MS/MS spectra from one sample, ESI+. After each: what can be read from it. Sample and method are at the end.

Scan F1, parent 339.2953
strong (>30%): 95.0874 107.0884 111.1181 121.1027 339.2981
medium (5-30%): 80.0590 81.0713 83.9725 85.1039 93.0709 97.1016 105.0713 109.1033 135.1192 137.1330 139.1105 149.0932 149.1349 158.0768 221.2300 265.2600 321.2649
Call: By mass alone: 137.1330 C10H17+, 111.1181 C8H15+, 97.1016 C7H13+, 93.0709 C7H9+, 81.0713 C6H9+. No confident formula. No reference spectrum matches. It comes off at 490 s.

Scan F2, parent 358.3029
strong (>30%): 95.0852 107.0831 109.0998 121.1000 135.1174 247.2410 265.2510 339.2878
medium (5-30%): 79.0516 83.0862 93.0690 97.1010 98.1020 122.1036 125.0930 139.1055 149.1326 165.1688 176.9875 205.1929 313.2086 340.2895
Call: Candidate ion formulas, none certain: C19H40N3O3+, score 0.58. Top candidate: [M+H]+ of C19H39N3O3. If C19H40N3O3+: assigned ions: 265.2510 C18H33O+, 247.2410 C18H31+, 149.1326 C11H17+, 135.1174 C10H15+, 121.1000 C9H13+, 109.0998 C8H13+, 97.1010 C7H13+, 95.0852 C7H11+, 93.0690 C7H9+, 83.0862 C6H11+. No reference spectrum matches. It comes off at 493 s.

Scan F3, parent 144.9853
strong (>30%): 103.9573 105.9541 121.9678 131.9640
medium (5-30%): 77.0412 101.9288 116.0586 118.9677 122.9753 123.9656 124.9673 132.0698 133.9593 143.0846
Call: Likely inorganic or metal-containing ion. It comes off at 768 s.

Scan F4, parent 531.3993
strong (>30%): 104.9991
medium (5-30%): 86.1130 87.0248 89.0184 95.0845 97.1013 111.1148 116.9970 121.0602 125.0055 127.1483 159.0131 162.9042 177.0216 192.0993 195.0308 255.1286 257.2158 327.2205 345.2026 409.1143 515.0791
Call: By mass alone: 127.1483 C9H19+, 97.1013 C7H13+. No confident formula. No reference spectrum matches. It comes off at 625 s.

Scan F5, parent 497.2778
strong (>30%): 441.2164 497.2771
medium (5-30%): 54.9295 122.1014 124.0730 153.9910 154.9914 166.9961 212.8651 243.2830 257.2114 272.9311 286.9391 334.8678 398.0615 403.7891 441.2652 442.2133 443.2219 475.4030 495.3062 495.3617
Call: Ion formula probably C28H43NaO4P+. Another ion of the same compound would help confirm this. It comes off at 522 s.

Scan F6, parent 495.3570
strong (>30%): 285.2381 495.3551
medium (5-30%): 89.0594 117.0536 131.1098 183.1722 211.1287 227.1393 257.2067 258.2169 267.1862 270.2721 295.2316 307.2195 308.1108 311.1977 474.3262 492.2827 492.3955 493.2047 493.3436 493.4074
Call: By mass alone: 117.0536 C5H9O3+, 89.0594 C4H9O2+. Often a marker: 89.0594 (polyethylene glycol unit); isomers are possible. No confident formula. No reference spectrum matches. It comes off at 559 s.

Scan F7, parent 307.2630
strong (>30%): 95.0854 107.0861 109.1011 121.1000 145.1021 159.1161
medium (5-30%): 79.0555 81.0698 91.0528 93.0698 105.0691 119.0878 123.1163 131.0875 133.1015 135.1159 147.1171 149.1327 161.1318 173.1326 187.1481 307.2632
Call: Likely formula C20H34O2 ([M+H]+, ion C20H35O2+). Likely class: Fatty Acyls. It comes off at 508 s.
Fragment ions: 79.0555: C6H7+ | 81.0698: C6H9+ | 91.0528: C7H7+ | 93.0698: C7H9+ | 95.0854: C7H11+ | 105.0691: C8H9+ | 107.0861: C8H11+ | 109.1011: C8H13+ loss of C12H22O2 | 121.1000: C9H13+ loss of C11H22O2 | 123.1163: C9H15+ loss of C11H20O2 | 133.1015: C10H13+ loss of C10H22O2 | 135.1159: C10H15+ loss of C10H20O2 | 145.1021: C11H13+ loss of C9H22O2 | 147.1171: C11H15+ loss of C9H20O2 | 149.1327: C11H17+ loss of C9H18O2 | 159.1161: C12H15+ loss of C8H20O2 | 161.1318: C12H17+ loss of C8H18O2 | 307.2632: C20H35O2+ (precursor)

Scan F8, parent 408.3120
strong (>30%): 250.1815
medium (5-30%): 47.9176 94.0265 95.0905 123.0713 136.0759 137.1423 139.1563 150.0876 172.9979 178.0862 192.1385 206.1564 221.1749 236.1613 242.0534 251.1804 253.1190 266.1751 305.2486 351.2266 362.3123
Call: Ion formula probably C24H42NO4+. It comes off at 516 s.
Fragment ions: 136.0759: C8H10NO+ | 178.0862: C10H12NO2+ | 192.1385: C12H18NO+ | 221.1749: C11H25O4+ loss of C13H17N | 250.1815: C15H24NO2+ loss of C9H18O2 | 266.1751: C15H24NO3+ loss of C9H18O | 305.2486: C20H33O2+ loss of C4H9NO2

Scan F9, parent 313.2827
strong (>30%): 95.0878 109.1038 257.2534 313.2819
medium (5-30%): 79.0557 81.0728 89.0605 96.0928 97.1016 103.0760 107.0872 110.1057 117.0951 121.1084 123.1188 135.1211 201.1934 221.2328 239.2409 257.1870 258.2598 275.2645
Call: By mass alone: 97.1016 C7H13+, 89.0605 C4H9O2+, 79.0557 C6H7+. Often a marker: 89.0605 (polyethylene glycol unit); isomers are possible. No confident formula. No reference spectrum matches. It comes off at 480 s.

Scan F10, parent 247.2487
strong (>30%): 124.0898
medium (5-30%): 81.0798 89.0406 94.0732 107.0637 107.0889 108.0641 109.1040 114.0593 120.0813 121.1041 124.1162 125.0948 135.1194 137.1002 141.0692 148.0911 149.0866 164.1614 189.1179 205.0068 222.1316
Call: No confident formula. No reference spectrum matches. It comes off at 527 s.

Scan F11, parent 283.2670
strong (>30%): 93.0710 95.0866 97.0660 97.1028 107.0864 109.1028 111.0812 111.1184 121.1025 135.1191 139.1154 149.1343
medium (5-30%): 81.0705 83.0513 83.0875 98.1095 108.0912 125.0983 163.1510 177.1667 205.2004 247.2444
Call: Losses from the precursor: 2 H2O to 247.2444. By mass alone: 97.0660 C6H9O+, 95.0866 C7H11+, 81.0705 C6H9+. No confident formula. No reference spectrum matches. It comes off at 523 s.

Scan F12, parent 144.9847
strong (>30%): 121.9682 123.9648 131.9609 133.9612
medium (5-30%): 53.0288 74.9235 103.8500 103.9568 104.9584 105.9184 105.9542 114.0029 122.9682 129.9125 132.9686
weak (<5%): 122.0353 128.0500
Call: Likely inorganic or metal-containing ion. It comes off at 736 s.

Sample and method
Species: Homo sapiens
MS platform: maXis
Preparation in this study: Breast milk extracted with different solvents; C18 reversed-phase UHPLC, Bruker maXis Impact, positive mode LC-MS/MS.
Method: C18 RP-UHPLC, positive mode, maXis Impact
Material: breast milk
Dilution factor: 1
Project: Breast Milk metabolomics - Solvent Screen
MassIVE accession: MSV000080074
